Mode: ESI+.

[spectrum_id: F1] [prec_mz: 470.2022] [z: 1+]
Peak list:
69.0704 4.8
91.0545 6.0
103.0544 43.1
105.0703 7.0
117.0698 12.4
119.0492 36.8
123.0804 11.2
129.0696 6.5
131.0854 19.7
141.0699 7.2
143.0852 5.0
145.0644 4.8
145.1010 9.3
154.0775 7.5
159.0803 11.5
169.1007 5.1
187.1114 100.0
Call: Ion formula probably C22H32NO10+. Retention time: 5.8 min.
Peaks: 187.1114 C13H15O+; 169.1007 C13H13+; 159.0803 C11H11O+; 145.1010 C11H13+; 145.0644 C10H9O+; 143.0852 C11H11+; 141.0699 C11H9+; 131.0854 C10H11+; 129.0696 C10H9+; 123.0804 C8H11O+; 119.0492 C8H7O+; 117.0698 C9H9+; 105.0703 C8H9+; 103.0544 C8H7+; 91.0545 C7H7+; 69.0704 C5H9+

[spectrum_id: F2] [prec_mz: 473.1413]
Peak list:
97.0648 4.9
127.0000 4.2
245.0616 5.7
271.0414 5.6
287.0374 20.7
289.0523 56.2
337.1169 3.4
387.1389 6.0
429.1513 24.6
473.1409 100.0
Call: Likely formula C22H26O10 ([M+Na]+, ion C22H26NaO10+). Class: Fatty Acyls. Retention time: 5.8 min.
Peaks: 473.1409 precursor; 429.1513 C21H26NaO8+ loss of CO2; 289.0523 C9H14NaO9+; 287.0374 C9H12NaO9+; 271.0414 C9H12NaO8+; 127.0000 C3H4NaO4+; 97.0648 C6H9O+

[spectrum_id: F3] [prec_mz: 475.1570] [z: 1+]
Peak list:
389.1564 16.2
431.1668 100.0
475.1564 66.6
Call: Ion formula probably C22H28NaO10+. Retention time: 5.8 min.
Peaks: 475.1564 precursor; 431.1668 C21H28NaO8+ loss of CO2; 389.1564 C19H26NaO7+ loss of C3H2O3

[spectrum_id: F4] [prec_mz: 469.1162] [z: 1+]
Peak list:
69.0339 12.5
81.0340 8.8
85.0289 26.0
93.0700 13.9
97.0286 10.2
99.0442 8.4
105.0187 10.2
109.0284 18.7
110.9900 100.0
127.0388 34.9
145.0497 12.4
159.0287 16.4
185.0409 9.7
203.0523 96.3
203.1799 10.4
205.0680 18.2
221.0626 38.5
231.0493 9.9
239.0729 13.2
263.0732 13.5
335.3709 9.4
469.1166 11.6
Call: Tentative formulas, best first: C21H25O10S+ (93% of fragment height). Under C21H25O10S+: fragments: 263.0732 C14H15O3S+, 239.0729 C12H15O3S+, 231.0493 C9H11O7+, 221.0626 C12H13O2S+, 205.0680 C12H13OS+, 203.0523 C12H11OS+, 159.0287 C6H7O5+, 145.0497 C6H9O4+, 127.0388 C6H7O3+, 110.9900 C5H3OS+, 109.0284 C6H5O2+, 105.0187 C3H5O4+, 99.0442 C5H7O2+, 97.0286 C5H5O2+, 93.0700 C7H9+, 85.0289 C4H5O2+, 81.0340 C5H5O+, 69.0339 C4H5O+. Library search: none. Retention time: 5.8 min.

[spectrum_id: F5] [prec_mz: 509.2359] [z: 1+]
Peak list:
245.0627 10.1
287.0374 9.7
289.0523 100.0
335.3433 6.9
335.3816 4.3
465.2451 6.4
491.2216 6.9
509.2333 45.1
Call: Ion formula probably C24H38NaO10+. This scan alone may not settle the call. Retention time: 5.8 min.
Peaks: 509.2333 precursor; 465.2451 C23H38NaO8+ loss of CO2; 289.0523 C9H14NaO9+; 287.0374 C9H12NaO9+; 245.0627 C8H14NaO7+

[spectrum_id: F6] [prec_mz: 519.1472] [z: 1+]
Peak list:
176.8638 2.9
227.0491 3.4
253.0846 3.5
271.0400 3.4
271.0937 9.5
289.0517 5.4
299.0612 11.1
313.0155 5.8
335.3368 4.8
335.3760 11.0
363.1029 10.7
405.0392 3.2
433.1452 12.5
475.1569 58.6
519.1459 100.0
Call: Ion formula probably C23H28NaO12+. Retention time: 5.8 min.
Peaks: 519.1459 precursor; 475.1569 C22H28NaO10+ loss of CO2; 433.1452 C20H26NaO9+ loss of C3H2O3; 313.0155 C10H10NaO10+; 299.0612 C9H15O11+; 271.0937 C14H16NaO4+; 253.0846 C14H14NaO3+

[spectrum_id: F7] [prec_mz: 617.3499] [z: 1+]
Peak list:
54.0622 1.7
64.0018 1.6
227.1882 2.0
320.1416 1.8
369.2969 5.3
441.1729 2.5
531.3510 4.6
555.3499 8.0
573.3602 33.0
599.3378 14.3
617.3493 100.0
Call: Likely formula C29H54O12 ([M+Na]+, ion C29H54NaO12+). Retention time: 5.9 min.
Peaks: 617.3493 precursor; 599.3378 C29H52NaO11+ loss of H2O; 573.3602 C28H54NaO10+ loss of CO2; 555.3499 C28H52NaO9+ loss of CH2O3; 531.3510 C26H52NaO9+ loss of C3H2O3; 369.2969 C20H42NaO4+

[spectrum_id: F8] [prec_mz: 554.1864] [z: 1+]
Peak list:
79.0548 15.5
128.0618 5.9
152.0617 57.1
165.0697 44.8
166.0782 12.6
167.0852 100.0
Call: Likely formula C25H28O13 ([M+NH4]+, ion C25H32NO13+). This ion alone may not settle the call. Retention time: 5.9 min.
Peaks: 167.0852 C13H11+; 166.0782 C13H10+•; 165.0697 C13H9+; 152.0617 C12H8+•; 79.0548 C6H7+

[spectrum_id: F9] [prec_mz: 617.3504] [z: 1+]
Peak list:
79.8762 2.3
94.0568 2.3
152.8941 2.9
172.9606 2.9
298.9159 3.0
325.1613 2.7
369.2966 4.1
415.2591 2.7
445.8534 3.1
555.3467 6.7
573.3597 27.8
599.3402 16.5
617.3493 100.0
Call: Likely formula C29H54O12 ([M+Na]+, ion C29H54NaO12+). This scan alone may not settle the call. Retention time: 6.0 min.
Peaks: 617.3493 precursor; 599.3402 C29H52NaO11+ loss of H2O; 573.3597 C28H54NaO10+ loss of CO2; 369.2966 C20H42NaO4+; 325.1613 C15H26NaO6+

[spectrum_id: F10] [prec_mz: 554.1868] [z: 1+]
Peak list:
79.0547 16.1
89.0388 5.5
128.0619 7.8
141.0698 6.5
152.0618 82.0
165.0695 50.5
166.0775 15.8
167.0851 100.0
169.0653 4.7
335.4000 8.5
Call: Likely formula C25H28O13 ([M+NH4]+, ion C25H32NO13+). This ion alone may not settle the call. Retention time: 6.0 min.
Peaks: 169.0653 C12H9O+; 167.0851 C13H11+; 166.0775 C13H10+•; 165.0695 C13H9+; 152.0618 C12H8+•; 141.0698 C11H9+; 89.0388 C7H5+; 79.0547 C6H7+

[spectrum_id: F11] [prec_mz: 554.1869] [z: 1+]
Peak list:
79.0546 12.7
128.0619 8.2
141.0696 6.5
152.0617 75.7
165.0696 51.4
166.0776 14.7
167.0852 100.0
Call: Likely formula C25H28O13 ([M+NH4]+, ion C25H32NO13+). This ion alone may not settle the call. Retention time: 6.0 min.
Peaks: 167.0852 C13H11+; 166.0776 C13H10+•; 165.0696 C13H9+; 152.0617 C12H8+•; 141.0696 C11H9+; 79.0546 C6H7+

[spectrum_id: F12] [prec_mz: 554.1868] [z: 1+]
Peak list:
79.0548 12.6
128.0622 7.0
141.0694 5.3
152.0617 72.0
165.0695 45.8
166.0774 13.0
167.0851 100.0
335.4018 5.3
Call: Likely formula C25H28O13 ([M+NH4]+, ion C25H32NO13+). This ion alone may not settle the call. Retention time: 6.0 min.
Peaks: 167.0851 C13H11+; 166.0774 C13H10+•; 165.0695 C13H9+; 152.0617 C12H8+•; 141.0694 C11H9+; 79.0548 C6H7+

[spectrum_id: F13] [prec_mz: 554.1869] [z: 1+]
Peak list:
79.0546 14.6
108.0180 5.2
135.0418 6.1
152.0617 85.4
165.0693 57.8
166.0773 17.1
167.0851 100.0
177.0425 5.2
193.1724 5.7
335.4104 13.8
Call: Likely formula C25H28O13 ([M+NH4]+, ion C25H32NO13+). This ion alone may not settle the call. Retention time: 6.0 min.
Peaks: 167.0851 C13H11+; 166.0773 C13H10+•; 165.0693 C13H9+; 152.0617 C12H8+•; 79.0546 C6H7+

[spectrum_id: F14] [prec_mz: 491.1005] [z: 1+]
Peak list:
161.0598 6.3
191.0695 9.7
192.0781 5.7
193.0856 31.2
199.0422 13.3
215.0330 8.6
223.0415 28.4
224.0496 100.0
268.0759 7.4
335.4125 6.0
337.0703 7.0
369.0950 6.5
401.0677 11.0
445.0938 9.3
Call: Tentative formulas, best first: C23H23O10S+ (88% of fragment height). Under C23H23O10S+: main product ions: 445.0938 C22H21O8S+, 337.0703 C19H13O6+, 223.0415 C11H11O3S+, 215.0330 C12H7O4+, 199.0422 C9H11O3S+, 193.0856 C11H13O3+, 191.0695 C11H11O3+, 161.0598 C10H9O2+. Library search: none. Retention time: 6.0 min.

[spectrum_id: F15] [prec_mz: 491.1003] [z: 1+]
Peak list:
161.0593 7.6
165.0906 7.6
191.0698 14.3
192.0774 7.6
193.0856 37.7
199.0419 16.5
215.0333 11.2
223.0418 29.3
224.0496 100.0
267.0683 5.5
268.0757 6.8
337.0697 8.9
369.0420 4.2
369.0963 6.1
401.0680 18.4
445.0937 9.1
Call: Tentative formulas, best first: C23H23O10S+ (95% of fragment height). Under C23H23O10S+: fragments: 445.0937 C22H21O8S+, 369.0963 C20H17O7+, 369.0420 C19H13O6S+, 337.0697 C19H13O6+, 267.0683 C13H15O4S+, 223.0418 C11H11O3S+, 215.0333 C12H7O4+, 199.0419 C9H11O3S+, 193.0856 C11H13O3+, 191.0698 C11H11O3+, 165.0906 C10H13O2+, 161.0593 C10H9O2+. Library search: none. Retention time: 6.1 min.

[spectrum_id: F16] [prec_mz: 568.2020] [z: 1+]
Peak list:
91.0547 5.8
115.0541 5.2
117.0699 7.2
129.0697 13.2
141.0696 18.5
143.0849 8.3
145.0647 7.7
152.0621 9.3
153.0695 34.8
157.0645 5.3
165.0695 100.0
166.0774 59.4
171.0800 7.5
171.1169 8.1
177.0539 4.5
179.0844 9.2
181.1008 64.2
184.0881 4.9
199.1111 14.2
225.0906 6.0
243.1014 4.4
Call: Likely formula C26H30O13 ([M+NH4]+, ion C26H34NO13+). Retention time: 6.1 min.
Peaks: 243.1014 C15H15O3+; 225.0906 C15H13O2+; 199.1111 C14H15O+; 181.1008 C14H13+; 177.0539 C10H9O3+; 171.1169 C13H15+; 171.0800 C12H11O+; 166.0774 C13H10+•; 165.0695 C13H9+; 157.0645 C11H9O+; 153.0695 C12H9+; 145.0647 C10H9O+; 143.0849 C11H11+; 141.0696 C11H9+; 129.0697 C10H9+; 117.0699 C9H9+; 115.0541 C9H7+; 91.0547 C7H7+

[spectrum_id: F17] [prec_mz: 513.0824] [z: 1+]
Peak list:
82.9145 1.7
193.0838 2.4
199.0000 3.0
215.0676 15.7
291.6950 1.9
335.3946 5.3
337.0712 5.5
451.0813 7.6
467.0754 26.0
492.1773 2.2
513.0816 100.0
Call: Tentative formulas, best first: C23H22NaO10S+ (73% of fragment height). Top candidate: [M+Na]+ of C23H22O10S. Under C23H22NaO10S+: fragments: 467.0754 C22H20NaO8S+, 451.0813 C22H20NaO7S+, 215.0676 C11H12NaO3+, 193.0838 C9H14NaO3+. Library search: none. Retention time: 6.1 min.

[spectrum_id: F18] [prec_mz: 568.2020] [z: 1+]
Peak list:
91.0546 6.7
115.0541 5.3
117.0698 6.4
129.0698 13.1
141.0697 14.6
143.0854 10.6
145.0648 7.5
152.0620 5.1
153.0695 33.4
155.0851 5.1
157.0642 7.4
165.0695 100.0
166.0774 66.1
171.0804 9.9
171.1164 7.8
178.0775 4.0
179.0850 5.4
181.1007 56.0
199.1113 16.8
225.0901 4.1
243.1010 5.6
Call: Likely formula C26H30O13 ([M+NH4]+, ion C26H34NO13+). Retention time: 6.1 min.
Peaks: 243.1010 C15H15O3+; 225.0901 C15H13O2+; 199.1113 C14H15O+; 181.1007 C14H13+; 179.0850 C14H11+; 171.1164 C13H15+; 171.0804 C12H11O+; 166.0774 C13H10+•; 165.0695 C13H9+; 157.0642 C11H9O+; 155.0851 C12H11+; 153.0695 C12H9+; 145.0648 C10H9O+; 143.0854 C11H11+; 141.0697 C11H9+; 129.0698 C10H9+; 117.0698 C9H9+; 115.0541 C9H7+; 91.0546 C7H7+

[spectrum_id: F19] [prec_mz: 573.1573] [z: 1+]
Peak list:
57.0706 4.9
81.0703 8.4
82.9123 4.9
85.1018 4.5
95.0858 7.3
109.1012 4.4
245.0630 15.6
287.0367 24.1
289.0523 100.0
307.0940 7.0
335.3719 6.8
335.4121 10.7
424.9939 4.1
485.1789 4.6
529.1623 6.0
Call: Likely formula C26H30O13 ([M+Na]+, ion C26H30NaO13+). Retention time: 6.1 min.
Peaks: 307.0940 C17H16NaO4+; 289.0523 C9H14NaO9+; 287.0367 C9H12NaO9+; 245.0630 C8H14NaO7+; 109.1012 C8H13+; 95.0858 C7H11+; 85.1018 C6H13+; 81.0703 C6H9+; 57.0706 C4H9+

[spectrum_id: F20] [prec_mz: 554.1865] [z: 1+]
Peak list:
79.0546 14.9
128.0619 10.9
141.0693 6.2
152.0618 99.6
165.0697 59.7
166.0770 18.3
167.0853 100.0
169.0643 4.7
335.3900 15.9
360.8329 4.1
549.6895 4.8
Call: Likely formula C25H28O13 ([M+NH4]+, ion C25H32NO13+). This ion alone may not settle the call. Retention time: 6.1 min.
Peaks: 169.0643 C12H9O+; 167.0853 C13H11+; 166.0770 C13H10+•; 165.0697 C13H9+; 152.0618 C12H8+•; 141.0693 C11H9+; 128.0619 C10H8+•; 79.0546 C6H7+

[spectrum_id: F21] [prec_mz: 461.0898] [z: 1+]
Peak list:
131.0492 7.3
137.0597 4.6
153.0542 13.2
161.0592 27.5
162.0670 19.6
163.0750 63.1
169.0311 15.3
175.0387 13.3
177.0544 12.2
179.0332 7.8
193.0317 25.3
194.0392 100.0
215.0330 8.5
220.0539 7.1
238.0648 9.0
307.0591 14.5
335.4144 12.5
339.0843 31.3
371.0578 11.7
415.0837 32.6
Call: Ion formula probably C18H21O14+. This scan alone may not settle the call. Much of the strong signal is not assigned to this ion. Retention time: 6.2 min.

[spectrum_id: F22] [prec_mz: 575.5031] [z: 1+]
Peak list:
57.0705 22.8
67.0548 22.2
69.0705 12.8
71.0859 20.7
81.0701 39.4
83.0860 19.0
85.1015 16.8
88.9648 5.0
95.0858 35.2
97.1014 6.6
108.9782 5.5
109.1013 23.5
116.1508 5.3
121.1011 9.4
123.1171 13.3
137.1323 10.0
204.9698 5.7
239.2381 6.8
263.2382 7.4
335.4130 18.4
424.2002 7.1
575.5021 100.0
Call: Likely formula C37H68O5 ([M+H-H2O]+, ion C37H67O4+). Retention time: 6.2 min.
Peaks: 575.5021 precursor; 263.2382 C18H31O+; 239.2381 C16H31O+; 137.1323 C10H17+; 123.1171 C9H15+; 121.1011 C9H13+; 109.1013 C8H13+; 97.1014 C7H13+; 95.0858 C7H11+; 85.1015 C6H13+; 83.0860 C6H11+; 81.0701 C6H9+; 71.0859 C5H11+; 69.0705 C5H9+; 67.0548 C5H7+; 57.0705 C4H9+

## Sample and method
Species: Chamaemelum nobile
Instrument: Orbitrap Fusion
This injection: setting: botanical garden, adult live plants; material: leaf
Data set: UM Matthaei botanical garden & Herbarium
